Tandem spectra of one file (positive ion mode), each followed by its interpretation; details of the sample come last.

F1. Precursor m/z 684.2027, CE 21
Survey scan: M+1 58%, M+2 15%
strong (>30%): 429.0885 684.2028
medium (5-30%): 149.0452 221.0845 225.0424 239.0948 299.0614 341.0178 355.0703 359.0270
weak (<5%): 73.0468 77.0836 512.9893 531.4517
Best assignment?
Reads as siloxane background ion. tR 864 s.

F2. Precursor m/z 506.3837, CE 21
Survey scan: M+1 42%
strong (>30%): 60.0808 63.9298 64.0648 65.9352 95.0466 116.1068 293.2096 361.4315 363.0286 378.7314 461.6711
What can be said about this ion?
The ion is C30H52NO5+. This scan alone may not settle the call. Much of the strong signal is not assigned to this ion. tR 856 s.

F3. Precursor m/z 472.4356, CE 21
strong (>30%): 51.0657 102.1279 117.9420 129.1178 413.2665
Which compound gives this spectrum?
Tentative composition C28H58NO4+. This scan alone may not settle the call. Much of the strong signal is not assigned to this ion. tR 861 s.

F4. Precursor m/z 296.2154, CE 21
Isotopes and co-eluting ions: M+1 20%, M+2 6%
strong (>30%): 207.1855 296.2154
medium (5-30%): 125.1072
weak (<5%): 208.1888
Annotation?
Ranked ion formulas (unconfirmed): C16H30N3S+ (78% of fragment height). Assuming C16H30N3S+: main product ions: 207.1855 C13H23N2+, 125.1072 C7H13N2+. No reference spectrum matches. tR 854 s.

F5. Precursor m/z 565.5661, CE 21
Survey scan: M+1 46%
strong (>30%): 565.5663 [C36H73N2O2+ (precursor)]
medium (5-30%): 281.2954 [C18H37N2+] 282.2788 [C18H36NO+] 299.3055 [C18H39N2O+] 309.3264 [C20H41N2+] 310.3105 [C20H40NO+] 327.3365 [C20H43N2O+]
weak (<5%): 92.0451 121.8948 151.9062 349.6723 441.6944 544.0201 547.5552 [C36H71N2O+ (loss of H2O)]
Annotation?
[M+H]+ of C36H72N2O2; probably N-[2-(hexadecanoylamino)ethyl]octadecanamide, CCCCCCCCCCCCCCCCCC(=O)NCCNC(=O)CCCCCCCCCCCCCCC or a near isomer. tR 869 s.
Structure candidates for C36H72N2O2 [M+H]+, most likely first: N-[2-(hexadecanoylamino)ethyl]octadecanamide, CCCCCCCCCCCCCCCCCC(=O)NCCNC(=O)CCCCCCCCCCCCCCC (71%) | other (29%)

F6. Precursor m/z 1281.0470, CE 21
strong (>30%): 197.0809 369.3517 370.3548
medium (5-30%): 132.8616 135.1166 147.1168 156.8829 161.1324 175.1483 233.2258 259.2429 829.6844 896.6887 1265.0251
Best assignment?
Formula: undetermined. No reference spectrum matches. tR 867 s.

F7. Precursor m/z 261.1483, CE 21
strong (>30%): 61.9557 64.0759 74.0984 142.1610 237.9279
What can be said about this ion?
The ion is C16H21O3+. This ion alone may not settle the call. tR 863 s.

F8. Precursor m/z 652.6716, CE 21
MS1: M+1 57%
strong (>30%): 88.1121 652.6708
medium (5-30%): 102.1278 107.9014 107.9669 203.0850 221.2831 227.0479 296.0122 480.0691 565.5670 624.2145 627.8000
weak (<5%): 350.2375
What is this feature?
Ranked ion formulas (unconfirmed): C41H86N3O2+ (50% of fragment height). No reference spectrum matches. tR 849 s.

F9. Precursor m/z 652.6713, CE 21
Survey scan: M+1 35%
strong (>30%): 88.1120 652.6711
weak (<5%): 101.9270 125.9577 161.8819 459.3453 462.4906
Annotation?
Ranked ion formulas (unconfirmed): C41H86N3O2+ (60% of fragment height). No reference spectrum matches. tR 870 s.

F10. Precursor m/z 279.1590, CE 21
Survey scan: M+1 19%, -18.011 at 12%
strong (>30%): 149.0232 [C8H5O3+] 167.0338 [C8H7O4+]
medium (5-30%): 57.0699 [C4H9+] 71.0855 [C5H11+] 279.1591 [C16H23O4+ (precursor)]
Annotation?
Tentatively MEHP, CCCCC(CC)COC(=O)c1ccccc1C(=O)O (C16H22O4, [M+H]+). tR 853 s.
Structure candidates for C16H22O4 [M+H]+, most likely first: MEHP, CCCCC(CC)COC(=O)c1ccccc1C(=O)O (67%) | Octyl hydrogen phthalate, CCCCCCCCOC(=O)c1ccccc1C(=O)O (4%) | other (29%)

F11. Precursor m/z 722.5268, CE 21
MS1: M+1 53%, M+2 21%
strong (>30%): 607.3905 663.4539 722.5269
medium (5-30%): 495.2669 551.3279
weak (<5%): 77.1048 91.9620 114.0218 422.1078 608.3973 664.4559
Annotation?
Precursor loses C3H9N to 663.4539. Ranked ion formulas (unconfirmed): C45H73NO4P+ (72% of fragment height). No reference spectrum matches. tR 860 s.

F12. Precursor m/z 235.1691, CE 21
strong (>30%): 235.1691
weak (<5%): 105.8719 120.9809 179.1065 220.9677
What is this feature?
Tentative composition C15H23O2+. tR 859 s.

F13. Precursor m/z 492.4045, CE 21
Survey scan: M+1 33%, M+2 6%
strong (>30%): 102.1277 [C6H16N+]
medium (5-30%): 492.4053 [C30H54NO4+ (precursor)]
weak (<5%): 85.1013 [C6H13+]
What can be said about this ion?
Tentatively CCCCCCNC(=O)CCC(C)C1CCC2C3C(O)CC4CC(O)CCC4(C)C3CC(O)C12C (C30H53NO4, [M+H]+). tR 872 s.
Structure candidates for C30H53NO4 [M+H]+, most likely first: CCCCCCNC(=O)CCC(C)C1CCC2C3C(O)CC4CC(O)CCC4(C)C3CC(O)C12C (51%) | CCCCCCNC(=O)CCC(C)C1CCC2C3C(O)C(O)C4CC(O)CCC4(C)C3CCC12C (in silico) (4%) | other (45%)

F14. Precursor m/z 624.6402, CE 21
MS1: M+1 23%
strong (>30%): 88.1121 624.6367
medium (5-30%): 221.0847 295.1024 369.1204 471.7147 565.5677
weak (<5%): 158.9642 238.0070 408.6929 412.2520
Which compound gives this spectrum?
Precursor loses C3H9N to 565.5677. Ranked ion formulas (unconfirmed): C39H82N3O2+ (43% of fragment height). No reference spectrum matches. tR 849 s.

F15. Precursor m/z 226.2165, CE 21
strong (>30%): 226.2167 [C14H28NO+ (precursor)]
medium (5-30%): 86.0966 [C5H12N+] 126.1279 [C8H16N+] 154.1593 [C10H20N+ (loss of C4H8O)] 184.1695 [C11H22NO+ (loss of C3H6)]
weak (<5%): 79.1107 100.1119 [C6H14N+] 102.1280 [C6H16N+] 149.0728 154.9615 155.9827 158.9897 166.1592 [C11H20N+ (loss of C3H8O)] 202.0656
What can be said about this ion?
Tentative composition C14H28NO+. tR 866 s.

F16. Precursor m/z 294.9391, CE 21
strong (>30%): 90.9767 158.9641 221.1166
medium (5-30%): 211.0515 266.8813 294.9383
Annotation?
Reads as inorganic or metal-containing ion. tR 855 s.

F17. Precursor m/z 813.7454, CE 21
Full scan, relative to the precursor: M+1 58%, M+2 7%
strong (>30%): 813.7455 [C55H98NaO2+ (precursor)]
medium (5-30%): 445.4009 [C28H54NaO2+]
weak (<5%): 104.0682 176.9161 177.1914 184.0731 201.7755 208.1015 297.8748 469.4250 487.8544 529.0462
Which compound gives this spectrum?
A weak lead: CE 28:1, C55H98O2, [M+Na]+. This ion alone may not settle the call. tR 871 s.

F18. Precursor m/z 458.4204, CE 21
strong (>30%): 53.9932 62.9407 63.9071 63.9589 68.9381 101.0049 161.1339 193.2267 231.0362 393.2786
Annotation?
Tentative composition C27H56NO4+. This scan alone may not settle the call. Much of the strong signal is not assigned to this ion. tR 863 s.

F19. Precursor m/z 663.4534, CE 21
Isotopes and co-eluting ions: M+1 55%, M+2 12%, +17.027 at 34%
strong (>30%): 495.2654 [C30H40O4P+] 551.3277 [C34H48O4P+] 607.3904 [C38H56O4P+ (loss of C4H8)] 663.4529 [C42H64O4P+ (precursor)]
medium (5-30%): 439.2027 [C26H32O4P+]
weak (<5%): 496.2692 552.3311 608.3948
Annotation?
Likely Tris(2,4-di-tert-butylphenyl)phosphate, CC(C)(C)c1ccc(OP(=O)(Oc2ccc(C(C)(C)C)cc2C(C)(C)C)Oc2ccc(C(C)(C)C)cc2C(C)(C)C)c(C(C)(C)C)c1 (C42H63O4P, [M+H]+). Class: Organic phosphoric acids and derivatives. tR 870 s.
Structure candidates for C42H63O4P [M+H]+, most likely first: Tris(2,4-di-tert-butylphenyl)phosphate, CC(C)(C)c1ccc(OP(=O)(Oc2ccc(C(C)(C)C)cc2C(C)(C)C)Oc2ccc(C(C)(C)C)cc2C(C)(C)C)c(C(C)(C)C)c1 (81%) | other (19%)

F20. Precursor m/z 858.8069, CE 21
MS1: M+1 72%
strong (>30%): 369.3514 [C27H45+]
medium (5-30%): 858.8046 [C59H104NO2+ (precursor)]
weak (<5%): 95.8853 147.1166 161.1324 356.3531 [C22H46NO2+] 370.3539 429.7823 640.1658 671.3796 740.3395 757.7885 822.7194
Annotation?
A weak lead: CE 32:4, C59H100O2, [M+NH4]+. tR 863 s.

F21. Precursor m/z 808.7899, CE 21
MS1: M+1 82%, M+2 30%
strong (>30%): 369.3515 [C27H45+]
medium (5-30%): 147.1169 [C11H15+]
weak (<5%): 102.1279 109.1008 121.1010 135.1166 149.1326 161.1327 [C12H17+] 175.1477 189.1642 203.1796 808.7899 [C55H102NO2+ (precursor)]
Identity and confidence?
A weak lead: CE 28:1, C55H98O2, [M+NH4]+. tR 869 s.

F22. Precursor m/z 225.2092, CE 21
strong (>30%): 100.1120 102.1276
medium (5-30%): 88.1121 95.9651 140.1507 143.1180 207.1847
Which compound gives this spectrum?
Formula: undetermined. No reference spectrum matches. The spectrum may be mixed. tR 861 s.

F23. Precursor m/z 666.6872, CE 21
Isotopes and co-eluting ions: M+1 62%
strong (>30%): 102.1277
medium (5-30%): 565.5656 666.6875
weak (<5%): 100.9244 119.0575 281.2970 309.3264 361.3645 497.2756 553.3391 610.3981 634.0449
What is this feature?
Ranked ion formulas (unconfirmed): C42H88N3O2+ (51% of fragment height). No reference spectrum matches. tR 869 s.

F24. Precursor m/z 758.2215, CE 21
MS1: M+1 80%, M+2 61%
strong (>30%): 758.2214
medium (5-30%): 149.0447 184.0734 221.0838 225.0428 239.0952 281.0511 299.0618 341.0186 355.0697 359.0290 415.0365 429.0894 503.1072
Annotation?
Formula: undetermined. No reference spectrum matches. tR 867 s.

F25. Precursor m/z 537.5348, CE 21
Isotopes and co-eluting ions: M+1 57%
strong (>30%): 282.2791 [C18H36NO+] 299.3059 [C18H39N2O+] 537.5349 [C34H69N2O2+ (precursor)]
medium (5-30%): 281.2953 [C18H37N2+]
weak (<5%): 76.9217 89.8668 113.0356 114.8986 324.3391 351.7512 391.8644 478.5124
Annotation?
[M+H]+ of C34H68N2O2; probably N-[2-(hexadecanoylamino)ethyl]hexadecanamide, CCCCCCCCCCCCCCCC(=O)NCCNC(=O)CCCCCCCCCCCCCCC or a near isomer. Class: Fatty Acyls. tR 850 s.
Structure candidates for C34H68N2O2 [M+H]+, most likely first: N-[2-(hexadecanoylamino)ethyl]hexadecanamide, CCCCCCCCCCCCCCCC(=O)NCCNC(=O)CCCCCCCCCCCCCCC (71%) | 2-hexyl-N-[2-(2-hexyldecanoylamino)ethyl]decanamide, CCCCCCCCC(CCCCCC)C(=O)NCCNC(=O)C(CCCCCC)CCCCCCCC (4%) | other (25%)

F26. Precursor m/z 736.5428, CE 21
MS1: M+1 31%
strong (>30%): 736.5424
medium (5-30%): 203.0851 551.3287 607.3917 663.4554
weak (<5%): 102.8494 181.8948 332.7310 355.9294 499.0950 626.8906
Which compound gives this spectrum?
Ranked ion formulas (unconfirmed): C46H75NO4P+ (60% of fragment height). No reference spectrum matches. tR 871 s.

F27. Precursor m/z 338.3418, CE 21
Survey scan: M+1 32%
strong (>30%): 338.3417 [C22H44NO+ (precursor)]
medium (5-30%): 256.2634 [C16H34NO+ (loss of C6H10)]
weak (<5%): 79.0372 83.0855 [C6H11+] 97.1012 [C7H13+] 303.3061 321.3152 [C22H41O+ (loss of NH3)]
Identity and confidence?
Likely formula C22H43NO ([M+H]+, ion C22H44NO+). tR 858 s.
Structure candidates for C22H43NO [M+H]+, most likely first: N-cyclohexylhexadecanamide, CCCCCCCCCCCCCCCC(=O)NC1CCCCC1 (11%) | other (89%)

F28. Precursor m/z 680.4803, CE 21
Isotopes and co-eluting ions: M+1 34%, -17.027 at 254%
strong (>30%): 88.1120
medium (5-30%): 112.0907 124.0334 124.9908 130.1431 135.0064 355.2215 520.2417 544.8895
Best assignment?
The ion is C42H67NO4P+. This ion alone may not settle the call. tR 849 s.

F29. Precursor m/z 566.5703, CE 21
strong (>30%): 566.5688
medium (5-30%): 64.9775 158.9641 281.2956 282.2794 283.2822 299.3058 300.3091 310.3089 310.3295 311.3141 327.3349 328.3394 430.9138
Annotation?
The ion is C36H73N2O2+. What was isolated is the M+1 isotope of that ion. The spectrum may be mixed. tR 866 s.

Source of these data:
Source: Homo sapiens; human cytomegalovirus
Acquired on: Thermo Orbitrap Exploris 240
Material: cultured primary fibroblast cells
Time: 72 hours post infection
Treatment: HCMV infection with vehicle (water)
Strain: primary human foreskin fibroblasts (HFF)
Method: positive mode, reversed phase C18
Sample metadata: chromatography: Reversed phase; Phenomenex Kinetex C18 (100 x 2.1mm,2.6um)
Study: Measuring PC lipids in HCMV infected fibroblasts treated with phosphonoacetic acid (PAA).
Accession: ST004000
